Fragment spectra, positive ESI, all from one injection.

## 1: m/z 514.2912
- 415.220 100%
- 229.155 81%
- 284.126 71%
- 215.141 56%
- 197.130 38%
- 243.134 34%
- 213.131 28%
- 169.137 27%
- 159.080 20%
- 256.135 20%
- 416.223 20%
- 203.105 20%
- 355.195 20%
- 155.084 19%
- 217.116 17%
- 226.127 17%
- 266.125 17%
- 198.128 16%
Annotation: C23H40N5O8+; most likely C23H39N5O8 as [M+H]+. No structure assigned. This scan alone may not settle the call. Estimated probability 0.81. RT = 2.3 min.
Peaks:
- 155.084 C12H11+
- 159.080 C11H11O+
- 198.128 C14H16N+
- 226.127 C8H20NO6+
- 229.155 C11H21N2O3+
- 243.134 C11H19N2O4+
- 256.135 C16H18NO2+
- 284.126 C12H18N3O5+
- 415.220 C18H31N4O7+ (loss of C5H9NO)

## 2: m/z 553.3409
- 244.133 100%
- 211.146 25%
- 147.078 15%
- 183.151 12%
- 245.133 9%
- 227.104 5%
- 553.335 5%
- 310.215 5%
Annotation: [M+H]+ of C26H44N6O7; a weak lead is CC(C)CC(N)C(=O)N1CCCC1C(=O)NC(C(=O)N1CCCC1C(=O)NC(CCC(N)=O)C(=O)O)C(C)C or something close to it. Estimated probability 0.54. RT = 2.2 min.
Candidates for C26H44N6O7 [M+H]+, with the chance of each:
- CC(C)CC(N)C(=O)N1CCCC1C(=O)NC(C(=O)N1CCCC1C(=O)NC(CCC(N)=O)C(=O)O)C(C)C (0.54)
- CCC(C)C(N)C(=O)N1CCCC1C(=O)NC(C(=O)N1CCCC1C(=O)NC(CCC(N)=O)C(=O)O)C(C)C (in silico) (0.07)
- other (0.39)
Peaks:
- 147.078 C5H11N2O3+
- 183.151 C10H19N2O+
- 244.133 C15H18NO2+
- 553.335 precursor

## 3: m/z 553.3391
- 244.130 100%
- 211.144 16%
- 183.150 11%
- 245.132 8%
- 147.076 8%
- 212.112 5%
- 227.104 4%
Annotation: [M+H]+ of C26H44N6O7; a weak lead is CC(C)CC(N)C(=O)N1CCCC1C(=O)NC(C(=O)N1CCCC1C(=O)NC(CCC(N)=O)C(=O)O)C(C)C or something close to it. Estimated probability 0.54. RT = 2.2 min.
Candidates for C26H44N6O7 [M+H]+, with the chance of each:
- CC(C)CC(N)C(=O)N1CCCC1C(=O)NC(C(=O)N1CCCC1C(=O)NC(CCC(N)=O)C(=O)O)C(C)C (0.54)
- CCC(C)C(N)C(=O)N1CCCC1C(=O)NC(C(=O)N1CCCC1C(=O)NC(CCC(N)=O)C(=O)O)C(C)C (in silico) (0.07)
- other (0.39)
Peaks:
- 147.076 C5H11N2O3+
- 183.150 C10H19N2O+
- 211.144 C11H19N2O2+

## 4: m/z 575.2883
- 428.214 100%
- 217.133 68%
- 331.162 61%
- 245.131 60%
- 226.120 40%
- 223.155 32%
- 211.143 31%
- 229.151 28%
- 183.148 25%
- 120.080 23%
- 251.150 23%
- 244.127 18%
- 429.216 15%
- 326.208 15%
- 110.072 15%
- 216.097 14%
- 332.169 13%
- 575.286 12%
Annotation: [M+H]+ of C27H38N6O8; a weak lead is NC(=O)CCC(NC(=O)C1CCCN1C(=O)C1CCCN1C(=O)C(N)Cc1ccccc1)C(=O)NC(CO)C(=O)O or something close to it. This scan alone may not settle the call. Estimated probability 0.62. RT = 2.2 min.
Candidates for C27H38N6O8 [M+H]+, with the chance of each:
- NC(=O)CCC(NC(=O)C1CCCN1C(=O)C1CCCN1C(=O)C(N)Cc1ccccc1)C(=O)NC(CO)C(=O)O (0.62)
- other (0.38)
Peaks:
- 120.080 C8H10N+
- 183.148 C10H19N2O+
- 211.143 C11H19N2O2+
- 216.097 C8H14N3O4+
- 217.133 C13H17N2O+
- 226.120 C10H16N3O3+
- 575.286 precursor

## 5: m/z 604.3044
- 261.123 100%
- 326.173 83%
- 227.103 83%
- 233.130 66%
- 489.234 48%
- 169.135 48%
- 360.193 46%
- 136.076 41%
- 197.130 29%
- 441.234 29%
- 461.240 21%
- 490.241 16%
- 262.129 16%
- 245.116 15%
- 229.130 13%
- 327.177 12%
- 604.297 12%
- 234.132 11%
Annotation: Likely beta-casochemotide-1, CC(C)C(NC(=O)C1CCCN1C(=O)C(N)Cc1ccc(O)cc1)C(=O)NC(CCC(=O)O)C(=O)N1CCCC1C(=O)O or a close isomer (C29H41N5O9, [M+H]+). Estimated probability 0.73. RT = 2.3 min.
Candidates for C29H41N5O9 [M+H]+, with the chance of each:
- beta-casochemotide-1, CC(C)C(NC(=O)C1CCCN1C(=O)C(N)Cc1ccc(O)cc1)C(=O)NC(CCC(=O)O)C(=O)N1CCCC1C(=O)O (0.73)
- other (0.27)
Peaks:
- 136.076 C8H10NO+
- 169.135 C9H17N2O+
- 197.130 C10H17N2O2+
- 227.103 C10H15N2O4+
- 229.130 C9H17N4O3+
- 261.123 C14H17N2O3+
- 489.234 C24H33N4O7+
- 604.297 precursor

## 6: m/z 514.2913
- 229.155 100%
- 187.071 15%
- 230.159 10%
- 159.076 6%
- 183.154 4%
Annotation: Tentative composition C23H40N5O8+. This scan alone may not settle the call. Estimated probability 0.59. RT = 2.5 min.
Peaks:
- 159.076 C6H11N2O3+
- 187.071 C7H11N2O4+
- 229.155 C11H21N2O3+

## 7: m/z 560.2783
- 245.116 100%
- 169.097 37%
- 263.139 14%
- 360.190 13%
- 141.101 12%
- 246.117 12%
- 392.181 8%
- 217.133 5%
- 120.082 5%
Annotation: Likely CC(N)C(=O)N1CCCC1C(=O)NC(Cc1ccccc1)C(=O)N1CCCC1C(=O)NC(CCC(=O)O)C(=O)O or a close isomer (C27H37N5O8, [M+H]+). Estimated probability 0.76. RT = 2.4 min.
Candidates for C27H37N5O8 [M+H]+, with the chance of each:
- CC(N)C(=O)N1CCCC1C(=O)NC(Cc1ccccc1)C(=O)N1CCCC1C(=O)NC(CCC(=O)O)C(=O)O (0.76)
- other (0.24)
Peaks:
- 120.082 C8H10N+
- 141.101 C7H13N2O+
- 169.097 C8H13N2O2+
- 217.133 C13H17N2O+
- 263.139 C14H19N2O3+

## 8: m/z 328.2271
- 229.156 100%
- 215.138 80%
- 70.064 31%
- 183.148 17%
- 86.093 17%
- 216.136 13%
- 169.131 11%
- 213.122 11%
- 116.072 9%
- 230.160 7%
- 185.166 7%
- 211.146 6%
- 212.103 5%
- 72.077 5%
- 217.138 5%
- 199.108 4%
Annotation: Tentative composition C16H30N3O4+. This scan alone may not settle the call. Estimated probability 0.78. RT = 2.2 min.
Candidates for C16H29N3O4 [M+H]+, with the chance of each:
- Diprotin B, CC(C)CC(NC(=O)C1CCCN1C(=O)C(N)C(C)C)C(=O)O (0.14)
- CCC(C)C(NC(=O)C1CCCN1C(=O)C(N)C(C)C)C(=O)O (0.12)
- Ile-Pro-Val, CCC(C)C(N)C(=O)N1CCCC1C(=O)NC(C(=O)O)C(C)C (0.08)
- other (0.66)
Peaks:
- 70.064 C4H8N+
- 116.072 C5H10NO2+
- 183.148 C10H19N2O+
- 185.166 C10H21N2O+
- 199.108 C9H15N2O3+
- 211.146 C11H19N2O2+
- 212.103 C9H14N3O3+
- 213.122 C10H17N2O3+
- 215.138 C10H19N2O3+
- 229.156 C11H21N2O3+ (loss of C5H9NO)

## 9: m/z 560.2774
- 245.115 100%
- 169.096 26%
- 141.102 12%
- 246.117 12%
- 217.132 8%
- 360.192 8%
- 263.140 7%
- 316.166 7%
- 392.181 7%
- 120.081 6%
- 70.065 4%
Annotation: Likely CC(N)C(=O)N1CCCC1C(=O)NC(Cc1ccccc1)C(=O)N1CCCC1C(=O)NC(CCC(=O)O)C(=O)O or a close isomer (C27H37N5O8, [M+H]+). Estimated probability 0.77. RT = 2.4 min.
Candidates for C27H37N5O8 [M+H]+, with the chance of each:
- CC(N)C(=O)N1CCCC1C(=O)NC(Cc1ccccc1)C(=O)N1CCCC1C(=O)NC(CCC(=O)O)C(=O)O (0.77)
- other (0.23)
Peaks:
- 70.065 C4H8N+
- 120.081 C8H10N+
- 141.102 C7H13N2O+
- 169.096 C8H13N2O2+
- 217.132 C13H17N2O+
- 263.140 C14H19N2O3+
- 316.166 C17H22N3O3+

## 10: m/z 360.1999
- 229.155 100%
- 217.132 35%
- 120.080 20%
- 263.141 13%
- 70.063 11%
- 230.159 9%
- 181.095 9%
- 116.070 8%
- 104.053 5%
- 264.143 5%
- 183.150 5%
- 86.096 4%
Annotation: Tentative composition C16H30N3O4S+. This scan alone may not settle the call. Estimated probability 0.63. RT = 2.3 min.
Candidates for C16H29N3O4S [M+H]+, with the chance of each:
- Met-Pro-Ile, CCC(C)C(NC(=O)C1CCCN1C(=O)C(N)CCSC)C(=O)O (0.17)
- CSCCC(N)C(=O)N1CCC(C(=O)NC(C(=O)O)C(C)C)CC1 (0.07)
- Met-Pro-Leu, CSCCC(N)C(=O)N1CCCC1C(=O)NC(CC(C)C)C(=O)O (0.05)
- other (0.71)
Peaks:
- 70.063 C4H8N+
- 86.096 C5H12N+
- 104.053 C4H10NS+
- 116.070 C5H10NO2+
- 120.080 C8H10N+
- 183.150 C10H19N2O+
- 217.132 C13H17N2O+
- 229.155 C11H21N2O3+

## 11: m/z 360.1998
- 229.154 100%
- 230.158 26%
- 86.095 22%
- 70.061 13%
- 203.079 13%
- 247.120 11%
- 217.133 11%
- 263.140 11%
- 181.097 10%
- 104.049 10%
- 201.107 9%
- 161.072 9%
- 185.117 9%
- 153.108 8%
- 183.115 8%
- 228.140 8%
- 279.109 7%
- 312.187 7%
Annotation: C16H30N3O4S+; most likely C16H29N3O4S as [M+H]+. No structure assigned. This scan alone may not settle the call. Estimated probability 0.80. RT = 2.2 min.
Candidates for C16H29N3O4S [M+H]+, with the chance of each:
- Met-Pro-Leu, CSCCC(N)C(=O)N1CCCC1C(=O)NC(CC(C)C)C(=O)O (0.14)
- Met-Pro-Ile, CCC(C)C(NC(=O)C1CCCN1C(=O)C(N)CCSC)C(=O)O (0.12)
- other (0.74)
Peaks:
- 86.095 C5H12N+
- 104.049 C7H6N+
- 161.072 C9H9N2O+
- 181.097 C9H13N2O2+
- 183.115 C14H15+
- 185.117 C10H17O3+
- 201.107 C9H17N2OS+
- 217.133 C13H17N2O+
- 229.154 C11H21N2O3+

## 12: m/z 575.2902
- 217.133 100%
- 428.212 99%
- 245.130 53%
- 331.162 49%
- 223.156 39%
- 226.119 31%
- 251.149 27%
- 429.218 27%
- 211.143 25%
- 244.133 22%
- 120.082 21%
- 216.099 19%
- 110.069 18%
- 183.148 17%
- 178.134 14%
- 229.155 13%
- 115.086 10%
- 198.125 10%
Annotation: Tentative composition C27H39N6O8+. This scan alone may not settle the call. Estimated probability 0.53. RT = 2.3 min.
Candidates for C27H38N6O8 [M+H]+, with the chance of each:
- NC(=O)CCC(NC(=O)C1CCCN1C(=O)C1CCCN1C(=O)C(N)Cc1ccccc1)C(=O)NC(CO)C(=O)O (0.34)
- other (0.66)
Peaks:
- 115.086 C5H11N2O+
- 120.082 C8H10N+
- 178.134 C10H16N3+
- 183.148 C10H19N2O+
- 198.125 C9H16N3O2+
- 211.143 C11H19N2O2+
- 217.133 C13H17N2O+
- 226.119 C10H16N3O3+
- 229.155 C11H21N2O3+
- 244.133 C15H18NO2+

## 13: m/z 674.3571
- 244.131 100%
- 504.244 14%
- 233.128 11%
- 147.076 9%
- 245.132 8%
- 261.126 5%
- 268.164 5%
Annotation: [M+H]+ of C32H47N7O9; a weak lead is CC(N)C(=O)NC(C(=O)N1CCCC1C(=O)NC(Cc1ccc(O)cc1)C(=O)N1CCCC1C(=O)NC(CCC(N)=O)C(=O)O)C(C)C or something close to it. Estimated probability 0.51. RT = 2.2 min.
Candidates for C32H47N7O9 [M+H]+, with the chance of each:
- CC(N)C(=O)NC(C(=O)N1CCCC1C(=O)NC(Cc1ccc(O)cc1)C(=O)N1CCCC1C(=O)NC(CCC(N)=O)C(=O)O)C(C)C (0.51)
- other (0.49)
Peaks:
- 147.076 C5H11N2O3+
- 233.128 C13H17N2O2+

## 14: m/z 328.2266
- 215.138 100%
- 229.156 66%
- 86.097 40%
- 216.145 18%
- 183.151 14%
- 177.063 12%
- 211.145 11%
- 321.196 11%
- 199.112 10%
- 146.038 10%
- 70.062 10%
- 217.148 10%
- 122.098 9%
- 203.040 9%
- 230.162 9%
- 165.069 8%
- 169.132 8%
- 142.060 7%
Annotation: C16H30N3O4+; most likely C16H29N3O4 as [M+H]+. No structure assigned. This scan alone may not settle the call. Estimated probability 0.85. RT = 2.3 min.
Candidates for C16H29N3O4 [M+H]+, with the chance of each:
- Ile-Pro-Val, CCC(C)C(N)C(=O)N1CCCC1C(=O)NC(C(=O)O)C(C)C (0.19)
- Diprotin B, CC(C)CC(NC(=O)C1CCCN1C(=O)C(N)C(C)C)C(=O)O (0.07)
- CCC(C)C(NC(=O)C1CCCN1C(=O)C(N)C(C)C)C(=O)O (0.05)
- Leu-Pro-Val, CC(C)CC(N)C(=O)N1CCCC1C(=O)NC(C(=O)O)C(C)C (0.05)
- other (0.64)
Peaks:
- 86.097 C5H12N+
- 122.098 C8H12N+
- 142.060 C5H8N3O2+
- 165.069 C13H9+
- 169.132 C9H17N2O+
- 183.151 C10H19N2O+
- 199.112 C14H15O+
- 211.145 C11H19N2O2+
- 215.138 C10H19N2O3+
- 229.156 C11H21N2O3+ (loss of C5H9NO)

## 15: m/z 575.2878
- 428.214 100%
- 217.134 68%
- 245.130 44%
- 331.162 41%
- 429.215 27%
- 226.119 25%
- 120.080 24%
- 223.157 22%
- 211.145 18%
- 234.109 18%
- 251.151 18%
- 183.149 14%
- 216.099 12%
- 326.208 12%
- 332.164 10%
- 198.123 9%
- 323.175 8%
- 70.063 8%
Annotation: [M+H]+ of C27H38N6O8; a weak lead is NC(=O)CCC(NC(=O)C1CCCN1C(=O)C1CCCN1C(=O)C(N)Cc1ccccc1)C(=O)NC(CO)C(=O)O or something close to it. This scan alone may not settle the call. Estimated probability 0.59. RT = 2.3 min.
Candidates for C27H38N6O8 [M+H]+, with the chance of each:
- NC(=O)CCC(NC(=O)C1CCCN1C(=O)C1CCCN1C(=O)C(N)Cc1ccccc1)C(=O)NC(CO)C(=O)O (0.59)
- other (0.41)
Peaks:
- 120.080 C8H10N+
- 183.149 C10H19N2O+
- 198.123 C9H16N3O2+
- 211.145 C11H19N2O2+
- 216.099 C8H14N3O4+
- 217.134 C13H17N2O+
- 226.119 C10H16N3O3+
- 234.109 C8H16N3O5+

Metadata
Species: Pseudomonas aeruginosa
MS platform: microTOF LC
Preparation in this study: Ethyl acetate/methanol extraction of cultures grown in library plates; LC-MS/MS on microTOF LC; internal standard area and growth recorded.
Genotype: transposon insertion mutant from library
Extract: ethyl acetate/methanol
Strain: PA14
Data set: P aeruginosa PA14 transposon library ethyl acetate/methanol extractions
Tags: proteomics
MassIVE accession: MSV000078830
